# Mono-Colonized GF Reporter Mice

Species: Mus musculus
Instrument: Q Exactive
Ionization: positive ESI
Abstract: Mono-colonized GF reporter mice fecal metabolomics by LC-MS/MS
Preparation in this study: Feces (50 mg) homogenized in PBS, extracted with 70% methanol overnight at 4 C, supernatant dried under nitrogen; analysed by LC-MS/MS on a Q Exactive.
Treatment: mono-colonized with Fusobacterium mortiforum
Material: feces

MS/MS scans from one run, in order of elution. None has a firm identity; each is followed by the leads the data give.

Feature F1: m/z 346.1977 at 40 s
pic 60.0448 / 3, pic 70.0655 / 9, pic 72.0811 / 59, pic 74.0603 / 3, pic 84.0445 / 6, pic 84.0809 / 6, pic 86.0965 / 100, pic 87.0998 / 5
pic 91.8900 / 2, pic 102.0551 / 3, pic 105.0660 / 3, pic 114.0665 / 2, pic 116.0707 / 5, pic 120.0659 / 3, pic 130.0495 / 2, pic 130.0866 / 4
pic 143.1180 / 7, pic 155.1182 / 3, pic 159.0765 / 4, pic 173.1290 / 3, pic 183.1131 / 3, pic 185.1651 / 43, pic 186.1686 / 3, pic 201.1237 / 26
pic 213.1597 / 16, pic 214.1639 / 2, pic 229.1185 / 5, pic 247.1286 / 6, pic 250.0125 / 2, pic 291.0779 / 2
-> Likely formula C15H27N3O6 ([M+H]+, ion C15H28N3O6+). Class: Polypeptides. Estimated probability 0.97.
Peaks:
- m/z 247.1286 C10H19N2O5+ (loss of C5H9NO)
- m/z 229.1185 C10H17N2O4+ (loss of C5H11NO2)
- m/z 213.1597 C11H21N2O2+ (loss of C4H7NO4)
- m/z 201.1237 C9H17N2O3+ (loss of C6H11NO3)
- m/z 185.1651 C10H21N2O+ (loss of C5H7NO5)
- m/z 159.0765 C6H11N2O3+ (loss of C9H17NO3)
- m/z 143.1180 C7H15N2O+
- m/z 116.0707 C5H10NO2+
- m/z 86.0965 C5H12N+
- m/z 84.0809 C5H10N+
- m/z 84.0445 C4H6NO+
- m/z 72.0811 C4H10N+
- m/z 70.0655 C4H8N+
Ranked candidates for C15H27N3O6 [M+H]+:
- Val-Leu-Asp, CC(C)CC(NC(=O)C(N)C(C)C)C(=O)NC(CC(=O)O)C(=O)O: 0.11
- Val-Ile-Asp, CCC(C)C(NC(=O)C(N)C(C)C)C(=O)NC(CC(=O)O)C(=O)O: 0.05
- Leu-Val-Asp, CC(C)CC(N)C(=O)NC(C(=O)NC(CC(=O)O)C(=O)O)C(C)C: 0.03
- not listed: 0.81

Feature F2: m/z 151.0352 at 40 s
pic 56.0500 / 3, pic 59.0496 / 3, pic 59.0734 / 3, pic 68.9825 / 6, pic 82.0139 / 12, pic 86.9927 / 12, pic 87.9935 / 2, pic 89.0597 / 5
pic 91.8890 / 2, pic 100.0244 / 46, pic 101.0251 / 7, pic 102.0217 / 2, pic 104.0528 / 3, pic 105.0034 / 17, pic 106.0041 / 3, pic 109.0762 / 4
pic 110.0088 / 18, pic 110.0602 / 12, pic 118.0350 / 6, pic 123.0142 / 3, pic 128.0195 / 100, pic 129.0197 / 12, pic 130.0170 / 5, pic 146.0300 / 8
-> Probably not a sample metabolite as such: magnesium adduct ion, MgC5H7N2O2+. Estimated probability 0.79.

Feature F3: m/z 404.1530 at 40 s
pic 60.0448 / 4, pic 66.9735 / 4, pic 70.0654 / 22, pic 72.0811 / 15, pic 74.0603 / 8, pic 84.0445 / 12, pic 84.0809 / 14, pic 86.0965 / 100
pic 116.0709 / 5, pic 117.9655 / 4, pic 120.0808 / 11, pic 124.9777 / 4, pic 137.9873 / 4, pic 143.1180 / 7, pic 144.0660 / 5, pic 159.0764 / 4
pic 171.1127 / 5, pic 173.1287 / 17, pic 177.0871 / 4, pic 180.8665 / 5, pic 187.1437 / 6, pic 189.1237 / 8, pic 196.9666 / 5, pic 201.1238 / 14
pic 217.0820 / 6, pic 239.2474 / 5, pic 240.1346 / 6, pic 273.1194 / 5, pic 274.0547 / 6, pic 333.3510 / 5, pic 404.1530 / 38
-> Tentatively CC(C)(COC1OC(CO)C(O)C(O)C1O)C(O)C(=O)NCCC(=O)O or a related isomer (C15H27NO10, [M+Na]+). Class: Fatty Acyls. This ion alone may not settle the call. Estimated probability 0.55.
Peaks:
- m/z 404.1530 C15H27NNaO10+ precursor
- m/z 274.0547 C8H13NNaO8+ (loss of C7H14O2)
- m/z 273.1194 C9H21O9+ (loss of C6H6NNaO)
- m/z 144.0660 C6H10NO3+
- m/z 120.0808 C8H10N+
- m/z 116.0709 C5H10NO2+
- m/z 86.0965 C5H12N+
- m/z 84.0809 C5H10N+
- m/z 84.0445 C4H6NO+
- m/z 74.0603 C3H8NO+
- m/z 72.0811 C4H10N+
- m/z 70.0654 C4H8N+
- m/z 60.0448 C2H6NO+

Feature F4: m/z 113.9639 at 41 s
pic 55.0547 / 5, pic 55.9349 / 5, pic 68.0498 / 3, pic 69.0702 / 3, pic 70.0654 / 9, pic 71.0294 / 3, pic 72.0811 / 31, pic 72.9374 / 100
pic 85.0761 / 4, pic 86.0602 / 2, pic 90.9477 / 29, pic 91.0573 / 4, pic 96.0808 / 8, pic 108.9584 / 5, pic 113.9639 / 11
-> Probably not a sample metabolite as such: iron adduct ion, FeC2H4NO+. This scan alone may not settle the call. Estimated probability 0.95.

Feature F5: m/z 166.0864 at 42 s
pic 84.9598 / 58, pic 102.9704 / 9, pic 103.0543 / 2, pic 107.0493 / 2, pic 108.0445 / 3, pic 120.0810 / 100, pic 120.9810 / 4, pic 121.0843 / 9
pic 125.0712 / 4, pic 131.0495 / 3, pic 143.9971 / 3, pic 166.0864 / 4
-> [M+H]+ of C9H11NO2, probably Phenylalanine, NC(Cc1ccccc1)C(=O)O. Class: Carboxylic acids and derivatives. Estimated probability 0.88.
Peaks:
- m/z 166.0864 C9H12NO2+ precursor
- m/z 120.0810 C8H10N+ phenylalanine immonium
Ranked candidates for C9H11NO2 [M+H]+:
- Phenylalanine, NC(Cc1ccccc1)C(=O)O: 0.88
- not listed: 0.12

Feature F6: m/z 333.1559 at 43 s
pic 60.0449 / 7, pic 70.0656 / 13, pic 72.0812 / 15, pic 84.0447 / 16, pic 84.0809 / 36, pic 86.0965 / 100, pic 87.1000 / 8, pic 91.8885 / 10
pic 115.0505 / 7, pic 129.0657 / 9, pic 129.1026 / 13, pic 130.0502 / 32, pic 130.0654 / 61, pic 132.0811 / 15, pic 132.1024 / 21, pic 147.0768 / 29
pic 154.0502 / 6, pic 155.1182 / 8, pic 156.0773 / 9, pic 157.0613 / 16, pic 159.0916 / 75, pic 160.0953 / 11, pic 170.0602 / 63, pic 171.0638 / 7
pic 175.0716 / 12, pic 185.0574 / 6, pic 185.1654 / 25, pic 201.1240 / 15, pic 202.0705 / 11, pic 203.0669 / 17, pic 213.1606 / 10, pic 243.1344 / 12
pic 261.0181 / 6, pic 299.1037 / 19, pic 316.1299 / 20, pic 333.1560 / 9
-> Tentatively tryptophylglutamine, NC(=O)CCC(NC(=O)C(N)Cc1c[nH]c2ccccc12)C(=O)O or a related isomer (C16H20N4O4, [M+H]+). Class: Carboxylic acids and derivatives. Estimated probability 0.51.
Peaks:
- m/z 333.1560 C16H21N4O4+ precursor
- m/z 316.1299 C16H18N3O4+ (loss of NH3)
- m/z 202.0705 C6H10N4O4+•
- m/z 201.1240 C9H17N2O3+ (loss of C7H4N2O)
- m/z 175.0716 C6H11N2O4+ (loss of C10H10N2)
- m/z 170.0602 C11H8NO+ (loss of C5H13N3O3)
- m/z 159.0916 C10H11N2+ (loss of C6H10N2O4)
- m/z 157.0613 C6H9N2O3+ (loss of C10H12N2O)
- m/z 156.0773 C6H10N3O2+ (loss of C10H11NO2)
- m/z 155.1182 C8H15N2O+ (loss of C8H6N2O3)
- m/z 154.0502 C7H8NO3+ (loss of C9H13N3O)
- m/z 147.0768 C5H11N2O3+ (loss of C11H10N2O)
- m/z 132.1024 C6H14NO2+
- m/z 132.0811 C9H10N+
- m/z 130.0654 C9H8N+
- m/z 130.0502 C5H8NO3+
- m/z 129.1026 C6H13N2O+
- m/z 129.0657 C5H9N2O2+
- m/z 115.0505 C4H7N2O2+
- m/z 86.0965 C5H12N+
- m/z 84.0809 C5H10N+
- m/z 84.0447 C4H6NO+
- m/z 72.0812 C4H10N+
- m/z 70.0656 C4H8N+
- m/z 60.0449 C2H6NO+
Ranked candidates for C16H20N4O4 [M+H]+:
- tryptophylglutamine, NC(=O)CCC(NC(=O)C(N)Cc1c[nH]c2ccccc12)C(=O)O: 0.51
- Tryptophyl-Gamma-glutamate, NC(CCC(=O)NC(=O)C(N)Cc1c[nH]c2ccccc12)C(=O)O: 0.03
- not listed: 0.46

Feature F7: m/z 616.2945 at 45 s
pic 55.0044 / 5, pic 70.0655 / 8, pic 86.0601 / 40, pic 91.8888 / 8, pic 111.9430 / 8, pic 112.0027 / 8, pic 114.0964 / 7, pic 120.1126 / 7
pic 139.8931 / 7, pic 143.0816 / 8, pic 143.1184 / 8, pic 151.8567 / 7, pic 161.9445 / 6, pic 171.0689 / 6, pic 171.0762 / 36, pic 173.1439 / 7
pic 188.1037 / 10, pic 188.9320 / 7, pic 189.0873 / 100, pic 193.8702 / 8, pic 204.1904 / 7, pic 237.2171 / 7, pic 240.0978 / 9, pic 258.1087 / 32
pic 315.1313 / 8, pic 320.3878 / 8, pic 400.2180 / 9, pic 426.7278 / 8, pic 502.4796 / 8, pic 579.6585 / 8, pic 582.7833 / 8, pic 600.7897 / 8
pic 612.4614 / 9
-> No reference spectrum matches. Formula: undetermined. By mass alone: 171.0762 C7H11N2O3+, 143.1184 C7H15N2O+, 143.0816 C6H11N2O2+, 120.1126 C4H14N3O+, 112.0027 C4H2NO3+, 86.0601 C4H8NO+, 70.0655 C4H8N+.

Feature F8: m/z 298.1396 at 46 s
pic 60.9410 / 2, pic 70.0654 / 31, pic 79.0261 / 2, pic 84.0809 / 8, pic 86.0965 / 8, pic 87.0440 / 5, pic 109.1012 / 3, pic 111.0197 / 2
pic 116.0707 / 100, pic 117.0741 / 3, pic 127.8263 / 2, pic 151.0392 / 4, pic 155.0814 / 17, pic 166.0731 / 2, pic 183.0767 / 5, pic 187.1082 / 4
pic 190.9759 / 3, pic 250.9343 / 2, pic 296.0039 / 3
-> Likely formula C13H19N3O5 ([M+H]+, ion C13H20N3O5+). Estimated probability 0.84.
Peaks:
- m/z 187.1082 C8H15N2O3+ (loss of C5H5NO2)
- m/z 183.0767 C8H11N2O3+ (loss of C5H9NO2)
- m/z 155.0814 C7H11N2O2+ (loss of C6H9NO3)
- m/z 151.0392 C8H7O3+ (loss of C5H13N3O2)
- m/z 116.0707 C5H10NO2+ (loss of C8H10N2O3)
- m/z 87.0440 C4H7O2+
- m/z 86.0965 C5H12N+
- m/z 84.0809 C5H10N+
- m/z 70.0654 C4H8N+
Ranked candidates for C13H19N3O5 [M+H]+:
- CC(NC(=O)C1CCC(=O)N1)C(=O)N1CCCC1C(=O)O (in silico): 0.22
- not listed: 0.78

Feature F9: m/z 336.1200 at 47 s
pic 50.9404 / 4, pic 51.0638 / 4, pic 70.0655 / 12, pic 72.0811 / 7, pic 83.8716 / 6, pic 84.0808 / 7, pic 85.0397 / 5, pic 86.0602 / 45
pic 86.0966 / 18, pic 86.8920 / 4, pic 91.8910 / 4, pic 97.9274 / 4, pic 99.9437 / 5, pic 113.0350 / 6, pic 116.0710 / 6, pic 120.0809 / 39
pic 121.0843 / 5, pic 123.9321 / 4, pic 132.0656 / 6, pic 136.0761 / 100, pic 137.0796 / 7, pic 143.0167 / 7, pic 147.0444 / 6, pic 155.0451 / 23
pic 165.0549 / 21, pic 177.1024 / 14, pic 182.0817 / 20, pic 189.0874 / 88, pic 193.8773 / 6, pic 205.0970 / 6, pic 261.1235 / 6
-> Tentative composition C15H18N3O6+. Estimated probability 0.66.
Peaks:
- m/z 261.1235 C14H17N2O3+ (loss of CHNO3)
- m/z 205.0970 C11H13N2O2+ (loss of C4H5NO4)
- m/z 189.0874 C7H13N2O4+ (loss of C8H5NO2)
- m/z 182.0817 C9H12NO3+ (loss of C6H6N2O3)
- m/z 177.1024 C10H13N2O+ (loss of C5H5NO5)
- m/z 165.0549 C9H9O3+ (loss of C6H9N3O3)
- m/z 155.0451 C6H7N2O3+ (loss of C9H11NO3)
- m/z 147.0444 C9H7O2+ (loss of C6H11N3O4)
- m/z 136.0761 C8H10NO+
- m/z 132.0656 C5H10NO3+
- m/z 120.0809 C8H10N+
- m/z 116.0710 C5H10NO2+
- m/z 113.0350 C4H5N2O2+
- m/z 86.0966 C5H12N+
- m/z 86.0602 C4H8NO+
- m/z 85.0397 C3H5N2O+
- m/z 84.0808 C5H10N+
- m/z 72.0811 C4H10N+
- m/z 70.0655 C4H8N+
Ranked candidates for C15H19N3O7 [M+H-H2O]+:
- Asp-Gly-Tyr, NC(CC(=O)O)C(=O)NCC(=O)NC(Cc1ccc(O)cc1)C(=O)O: 0.11
- not listed: 0.89

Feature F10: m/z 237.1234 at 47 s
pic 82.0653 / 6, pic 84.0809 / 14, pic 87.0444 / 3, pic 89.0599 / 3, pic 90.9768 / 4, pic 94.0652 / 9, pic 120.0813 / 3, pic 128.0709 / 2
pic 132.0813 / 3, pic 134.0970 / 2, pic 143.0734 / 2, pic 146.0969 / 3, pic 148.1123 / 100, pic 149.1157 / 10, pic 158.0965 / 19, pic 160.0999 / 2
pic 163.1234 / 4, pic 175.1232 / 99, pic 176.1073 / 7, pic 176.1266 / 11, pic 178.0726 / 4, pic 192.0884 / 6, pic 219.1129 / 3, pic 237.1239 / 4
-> Composition C12H17N2O3+; not identified further. Estimated probability 1.00.
Peaks:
- m/z 237.1239 C12H17N2O3+ precursor
- m/z 176.1073 C11H14NO+ (loss of CH3NO2)
- m/z 175.1232 C11H15N2+ (loss of CH2O3)
- m/z 163.1234 C10H15N2+ (loss of C2H2O3)
- m/z 158.0965 C11H12N+ (loss of CH5NO3)
- m/z 148.1123 C10H14N+ (loss of C2H3NO3)
- m/z 94.0652 C6H8N+ (loss of C6H9NO3)
- m/z 84.0809 C5H10N+ (loss of C7H7NO3)
- m/z 82.0653 C5H8N+ (loss of C7H9NO3)
Ranked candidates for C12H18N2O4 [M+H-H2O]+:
- pyrraline, NC(CCCCn1c(C=O)ccc1CO)C(=O)O: 0.25
- not listed: 0.75

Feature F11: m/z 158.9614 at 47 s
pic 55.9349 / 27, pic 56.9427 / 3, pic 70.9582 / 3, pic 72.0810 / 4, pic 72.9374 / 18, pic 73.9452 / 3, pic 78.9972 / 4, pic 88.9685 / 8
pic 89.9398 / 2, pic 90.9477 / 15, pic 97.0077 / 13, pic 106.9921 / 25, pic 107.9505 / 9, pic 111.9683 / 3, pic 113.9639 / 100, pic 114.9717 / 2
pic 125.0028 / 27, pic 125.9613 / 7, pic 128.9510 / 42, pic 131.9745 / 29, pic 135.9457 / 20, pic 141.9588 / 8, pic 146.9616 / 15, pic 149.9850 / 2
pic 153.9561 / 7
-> Likely inorganic or metal-containing ion. Estimated probability 0.80.

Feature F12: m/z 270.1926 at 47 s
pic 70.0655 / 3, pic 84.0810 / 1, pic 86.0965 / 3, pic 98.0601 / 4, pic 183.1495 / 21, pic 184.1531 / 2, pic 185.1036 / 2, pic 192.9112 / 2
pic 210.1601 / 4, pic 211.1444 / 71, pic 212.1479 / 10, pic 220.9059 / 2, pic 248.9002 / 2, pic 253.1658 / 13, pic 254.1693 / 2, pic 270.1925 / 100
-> Tentatively cyclo(L-Leu-Arg), CC(C)CC1NC(=O)C(CCCNC(=N)N)NC1=O or a related isomer (C12H23N5O2, [M+H]+). Class: Carboxylic acids and derivatives. Estimated probability 0.51.
Peaks:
- m/z 270.1925 C12H24N5O2+ precursor
- m/z 253.1658 C12H21N4O2+ (loss of NH3)
- m/z 211.1444 C11H19N2O2+ (loss of CH5N3)
- m/z 210.1601 C11H20N3O+ (loss of CH4N2O)
- m/z 183.1495 C10H19N2O+ (loss of C2H5N3O)
- m/z 98.0601 C5H8NO+ (loss of C7H16N4O)
- m/z 86.0965 C5H12N+ (loss of C7H12N4O2)
- m/z 70.0655 C4H8N+
Ranked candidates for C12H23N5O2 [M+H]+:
- cyclo(L-Leu-Arg), CC(C)CC1NC(=O)C(CCCNC(=N)N)NC1=O: 0.36
- CCC(C)C1NC(=O)C(CCCNC(=N)N)NC1=O (in silico): 0.08
- not listed: 0.56

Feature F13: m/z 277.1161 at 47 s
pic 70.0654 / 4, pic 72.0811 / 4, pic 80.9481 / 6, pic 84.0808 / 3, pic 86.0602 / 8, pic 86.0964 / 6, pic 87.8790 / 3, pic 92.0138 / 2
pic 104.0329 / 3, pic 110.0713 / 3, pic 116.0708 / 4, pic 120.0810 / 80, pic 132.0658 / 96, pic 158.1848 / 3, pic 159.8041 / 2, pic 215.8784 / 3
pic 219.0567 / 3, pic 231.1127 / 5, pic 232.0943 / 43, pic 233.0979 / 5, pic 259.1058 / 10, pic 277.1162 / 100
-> Tentative composition C12H18N2NaO4+. This scan alone may not settle the call. Estimated probability 0.85.
Peaks:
- m/z 277.1162 C12H18N2NaO4+ precursor
- m/z 259.1058 C12H16N2NaO3+ (loss of H2O)
- m/z 232.0943 C11H15NNaO3+ (loss of CH3NO)
- m/z 132.0658 C5H10NO3+ (loss of C7H8NNaO)
- m/z 120.0810 C8H10N+ (loss of C4H8NNaO4)
- m/z 116.0708 C5H10NO2+ (loss of C7H8NNaO2)
- m/z 86.0964 C5H12N+ (loss of C7H6NNaO4)
- m/z 86.0602 C4H8NO+ (loss of C8H10NNaO3)
- m/z 72.0811 C4H10N+
- m/z 70.0654 C4H8N+

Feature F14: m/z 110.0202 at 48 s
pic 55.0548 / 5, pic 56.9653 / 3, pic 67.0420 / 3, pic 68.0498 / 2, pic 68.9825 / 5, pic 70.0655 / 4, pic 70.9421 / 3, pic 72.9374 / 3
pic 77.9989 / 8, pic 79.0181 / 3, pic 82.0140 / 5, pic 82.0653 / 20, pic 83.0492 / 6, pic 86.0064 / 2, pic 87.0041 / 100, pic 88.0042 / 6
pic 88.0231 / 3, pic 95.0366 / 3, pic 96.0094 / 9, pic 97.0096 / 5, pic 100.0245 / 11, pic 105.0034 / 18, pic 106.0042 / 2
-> Probably not a sample metabolite as such: magnesium adduct ion, MgC2H4N3O+. Estimated probability 0.91.

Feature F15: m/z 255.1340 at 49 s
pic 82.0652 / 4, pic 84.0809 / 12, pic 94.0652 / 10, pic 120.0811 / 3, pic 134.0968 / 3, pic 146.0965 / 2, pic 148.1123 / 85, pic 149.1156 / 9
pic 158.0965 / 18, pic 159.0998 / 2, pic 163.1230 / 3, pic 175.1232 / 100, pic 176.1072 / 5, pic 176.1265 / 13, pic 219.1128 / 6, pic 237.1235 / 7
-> Tentatively pyrraline, NC(CCCCn1c(C=O)ccc1CO)C(=O)O (C12H18N2O4, [M+H]+). Class: Carboxylic acids and derivatives. Estimated probability 0.70.
Peaks:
- m/z 237.1235 C12H17N2O3+ (loss of H2O)
- m/z 219.1128 C12H15N2O2+ (loss of 2 H2O)
- m/z 176.1072 C11H14NO+ (loss of CH5NO3)
- m/z 175.1232 C11H15N2+ (loss of CH4O4)
- m/z 158.0965 C11H12N+ (loss of CH7NO4)
- m/z 148.1123 C10H14N+ (loss of C2H5NO4)
- m/z 94.0652 C6H8N+ (loss of C6H11NO4)
- m/z 84.0809 C5H10N+ (loss of C7H9NO4)
Ranked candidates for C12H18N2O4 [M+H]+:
- pyrraline, NC(CCCCn1c(C=O)ccc1CO)C(=O)O: 0.70
- NC(CCCCc1cc(CO)[nH]c1C=O)C(=O)O: 0.04
- not listed: 0.26

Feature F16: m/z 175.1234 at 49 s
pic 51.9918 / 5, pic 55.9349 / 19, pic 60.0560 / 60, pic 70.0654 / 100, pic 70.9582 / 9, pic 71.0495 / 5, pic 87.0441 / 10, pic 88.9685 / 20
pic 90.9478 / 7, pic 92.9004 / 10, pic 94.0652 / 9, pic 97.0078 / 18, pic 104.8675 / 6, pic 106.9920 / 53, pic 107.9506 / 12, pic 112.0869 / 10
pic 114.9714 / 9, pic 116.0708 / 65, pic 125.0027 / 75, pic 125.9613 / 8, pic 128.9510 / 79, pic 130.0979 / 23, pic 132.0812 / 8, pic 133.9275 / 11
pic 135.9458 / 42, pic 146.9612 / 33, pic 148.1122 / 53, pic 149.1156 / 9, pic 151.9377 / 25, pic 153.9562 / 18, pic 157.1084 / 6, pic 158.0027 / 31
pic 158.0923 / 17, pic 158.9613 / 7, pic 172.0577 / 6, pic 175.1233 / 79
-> Composition C11H15N2+; not identified further. May be an in-source fragment. Some main peaks are unassigned, so the spectrum may be mixed.
